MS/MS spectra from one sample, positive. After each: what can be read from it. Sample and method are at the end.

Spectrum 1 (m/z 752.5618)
109.063 8
109.099 6
116.073 7
117.092 8
120.966 8
123.082 8
123.117 7 C9H15+
133.100 8 C10H13+
140.065 7
146.983 56
164.994 15 C4H6O5P+
184.074 100 C5H15NO4P+
185.076 29
186.075 17
203.179 7 C15H23+
205.192 7
239.244 9
262.262 7
265.186 7
266.286 8
294.314 8 C20H40N+
311.319 8
327.280 8
361.283 8
362.255 8
398.675 8
501.314 8
551.450 8
551.498 20
573.482 26
613.576 8
614.556 7
696.519 7
697.486 15
698.284 8
723.513 7
ID: Ion formula probably C43H79NO7P+. A better scan would help confirm this. Estimated probability 0.77. Elutes at 409 s.

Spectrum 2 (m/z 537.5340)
77.040 10
81.066 11
109.101 9 C8H13+
145.101 8 C11H13+
197.135 7
243.285 9
252.270 7
254.256 8
264.268 7 C18H34N+
270.274 8
271.245 8
281.297 17
282.279 100 C18H36NO+
283.280 38
284.293 10
297.821 6
299.302 12
300.302 5
310.305 7
522.528 6
537.530 5 precursor
ID: [M+H]+ of C34H68N2O2; a weak lead is N-[2-(hexadecanoylamino)ethyl]hexadecanamide, CCCCCCCCCCCCCCCC(=O)NCCNC(=O)CCCCCCCCCCCCCCC or something close to it. A better scan would help confirm this. Estimated probability 0.70. Elutes at 448 s.
Chance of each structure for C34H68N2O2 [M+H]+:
  N-[2-(hexadecanoylamino)ethyl]hexadecanamide, CCCCCCCCCCCCCCCC(=O)NCCNC(=O)CCCCCCCCCCCCCCC, p=0.70
  none of these, p=0.30

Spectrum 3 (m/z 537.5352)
95.072 8
121.134 9
133.091 7
145.101 8 C11H13+
149.132 9 C11H17+
159.114 7
175.151 8
215.180 8
224.239 7
236.246 7
238.252 8 C16H32N+
240.263 7
252.266 12
254.251 5
255.247 8
264.234 8
264.270 8
271.286 7
280.254 6
281.289 15
281.314 14
282.279 100 C18H36NO+
283.280 17
284.289 14
299.306 8 C18H39N2O+
300.287 16
301.296 9
522.522 7
534.437 8
537.540 8 precursor
ID: Ion C34H69N2O2+, likely [M+H]+ of C34H68N2O2; structure open. Likely class: Fatty Acyls. Estimated probability 0.79. Elutes at 453 s.
Chance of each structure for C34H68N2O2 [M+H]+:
  N-[2-(hexadecanoylamino)ethyl]hexadecanamide, CCCCCCCCCCCCCCCC(=O)NCCNC(=O)CCCCCCCCCCCCCCC, p=0.23
  2-hexyl-N-[2-(2-hexyldecanoylamino)ethyl]decanamide, CCCCCCCCC(CCCCCC)C(=O)NCCNC(=O)C(CCCCCC)CCCCCCCC, p=0.04
  none of these, p=0.73

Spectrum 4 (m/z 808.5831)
86.098 8
95.089 6
98.951 6
125.001 6
146.982 71
148.984 6
164.990 5
184.012 7
184.073 100 C5H15NO4P+
185.066 5
246.795 7
265.249 7
266.257 6
441.242 4 C30H33O3+
467.260 4
505.326 6 C26H50O7P+
601.377 6
603.537 16
604.531 4 C38H70NO4+
605.545 8
623.499 7 C34H72O7P+ (C12H11NO lost)
625.407 4
625.514 30 C34H74O7P+ (C12H9NO lost)
626.518 21
627.531 8 C41H71O4+ (C5H12NO4P lost)
628.519 4
681.930 6
749.508 18 C43H74O8P+ (C3H9N lost)
750.509 12 C42H73NO8P+ (C4H10 lost)
751.527 6 C43H76O8P+ (C3H7N lost)
783.861 6
806.566 11
808.578 23 precursor
ID: Likely the lipid PC 38:5 (C46H82NO8P, [M+H]+). A better scan would help confirm this. Estimated probability 0.71. Elutes at 461 s.

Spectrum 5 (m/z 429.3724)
107.086 3
109.101 3
135.081 6 C9H11O+
137.059 4 C8H9O2+
137.096 6 C9H13O+
139.075 4
145.100 3
149.096 18 C10H13O+
151.076 8 C9H11O2+
159.117 4
161.095 3
163.072 3
163.112 12 C11H15O+
165.091 100 C10H13O2+
166.094 8
167.071 15
173.132 4 C13H17+
175.112 8 C12H15O+
177.091 21 C11H13O2+
177.129 5
179.106 3
187.111 5 C13H15O+
189.128 4
191.106 22 C12H15O2+
191.145 3
192.109 4
201.128 5
203.107 5 C13H15O2+
205.122 20 C13H17O2+
206.126 3
207.102 3
219.139 12
233.153 7 C15H21O2+ (C14H28 lost)
247.169 3
275.202 3
429.371 11 precursor
ID: Ion formula probably C29H49O2+. Estimated probability 0.58. Elutes at 467 s.
Chance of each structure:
  Cc1c(C)c2c(c(C)c1O)C=CC(C)(CCCC(C)CCCC(C)CCCC(C)C)O2 as [M+H]+, p=0.30
  Tocopherylquinone, CC1=C(C)C(=O)C(CCC(C)(O)CCCC(C)CCCC(C)CCCC(C)C)=C(C)C1=O as [M+H-H2O]+, p=0.07
  none of these, p=0.63

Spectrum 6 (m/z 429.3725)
95.085 3
107.085 3
109.101 5 C8H13+
131.085 3
135.080 7 C9H11O+
137.096 9 C9H13O+
145.101 4
149.096 26 C10H13O+
151.073 3
159.117 4
163.112 20 C11H15O+
164.071 5
164.117 4
165.091 100 C10H13O2+
166.094 10
167.072 10
173.098 3
173.134 3
175.113 8
177.092 25
177.127 4
179.107 3
187.111 6 C13H15O+
189.091 3
189.127 4 C13H17O+
191.106 27 C12H15O2+
191.142 3
201.128 5
203.107 4
205.122 18 C13H17O2+
206.127 4
219.139 12
220.139 3
233.153 5 C15H21O2+ (C14H28 lost)
275.200 4
429.370 10 precursor
ID: Ion formula probably C29H49O2+. Estimated probability 0.58. Elutes at 468 s.
Chance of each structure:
  Cc1c(C)c2c(c(C)c1O)C=CC(C)(CCCC(C)CCCC(C)CCCC(C)C)O2 as [M+H]+, p=0.30
  Tocopherylquinone, CC1=C(C)C(=O)C(CCC(C)(O)CCCC(C)CCCC(C)CCCC(C)C)=C(C)C1=O as [M+H-H2O]+, p=0.07
  none of these, p=0.63

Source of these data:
Organism: Mus musculus
MS platform: impact
Run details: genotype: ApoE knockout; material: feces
Project: ApoE-Knockout Mice Hypoxia Antibiotics
